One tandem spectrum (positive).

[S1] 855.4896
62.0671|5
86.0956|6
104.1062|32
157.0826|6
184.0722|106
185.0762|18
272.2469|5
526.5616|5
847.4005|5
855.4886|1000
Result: By mass alone: 104.1062 C5H14NO+, 86.0956 C5H12N+. Commonly read as 104.1062 (choline), though other structures fit. Formula: undetermined. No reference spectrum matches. Retention 7.9 min.

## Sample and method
Source given for the study: environmental samples
Acquired on: LTQ Orbitrap Elite
Material: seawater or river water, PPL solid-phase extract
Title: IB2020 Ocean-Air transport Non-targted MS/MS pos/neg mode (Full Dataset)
